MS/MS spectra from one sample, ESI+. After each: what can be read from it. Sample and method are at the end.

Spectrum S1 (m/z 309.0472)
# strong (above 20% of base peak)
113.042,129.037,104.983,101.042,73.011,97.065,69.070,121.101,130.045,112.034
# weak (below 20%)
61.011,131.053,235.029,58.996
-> By mass alone: 97.065 C6H9O+, 69.070 C5H9+. Tentative formulas, best first: C11H17O6S2+, score 0.26. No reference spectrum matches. It comes off at 10.9 min.

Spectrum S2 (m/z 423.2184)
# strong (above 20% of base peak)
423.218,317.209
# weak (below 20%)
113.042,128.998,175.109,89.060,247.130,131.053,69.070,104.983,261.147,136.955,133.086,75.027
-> By mass alone: 133.086 C6H13O3+, 89.060 C4H9O2+, 69.070 C5H9+. No confident formula. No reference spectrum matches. It comes off at 11.0 min.

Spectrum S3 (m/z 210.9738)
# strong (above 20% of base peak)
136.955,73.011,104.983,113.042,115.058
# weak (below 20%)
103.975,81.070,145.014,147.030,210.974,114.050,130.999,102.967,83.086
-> No confident formula. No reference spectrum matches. It comes off at 10.9 min.

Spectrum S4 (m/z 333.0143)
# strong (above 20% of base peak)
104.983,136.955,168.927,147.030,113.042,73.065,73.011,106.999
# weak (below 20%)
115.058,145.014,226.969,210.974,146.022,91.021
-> By mass alone: 73.065 C4H9O+. No confident formula. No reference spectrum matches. It comes off at 10.8 min.

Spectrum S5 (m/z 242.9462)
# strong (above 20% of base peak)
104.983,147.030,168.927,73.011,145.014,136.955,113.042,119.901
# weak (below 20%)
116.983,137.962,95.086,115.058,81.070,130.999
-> No confident formula. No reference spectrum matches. It comes off at 10.9 min.

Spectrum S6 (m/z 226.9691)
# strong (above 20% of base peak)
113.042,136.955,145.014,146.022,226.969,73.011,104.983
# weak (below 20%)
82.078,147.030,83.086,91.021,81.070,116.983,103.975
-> No confident formula. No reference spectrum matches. It comes off at 10.8 min.

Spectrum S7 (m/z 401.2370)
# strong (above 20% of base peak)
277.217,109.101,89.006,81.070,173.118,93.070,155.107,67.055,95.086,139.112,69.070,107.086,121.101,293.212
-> By mass alone: 173.118 C9H17O3+, 155.107 C9H15O2+, 139.112 C9H15O+, 121.101 C9H13+, 109.101 C8H13+, 107.086 C8H11+, 95.086 C7H11+, 93.070 C7H9+, 81.070 C6H9+, 69.070 C5H9+, 67.055 C5H7+. Tentative formulas, best first: C21H37O5S+, score 0.37. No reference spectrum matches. It comes off at 11.0 min.

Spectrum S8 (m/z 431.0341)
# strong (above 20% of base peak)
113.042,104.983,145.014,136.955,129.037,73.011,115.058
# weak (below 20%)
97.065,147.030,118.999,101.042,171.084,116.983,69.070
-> By mass alone: 97.065 C6H9O+, 69.070 C5H9+. No confident formula. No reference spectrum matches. It comes off at 11.0 min.

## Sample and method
Mass spectrometer: Q Exactive
Sample: method: reverse phase C18, positive ESI, Q Exactive; extract: methanol-water 4:1; material: Onions
Title: Burger ingredients common human diet
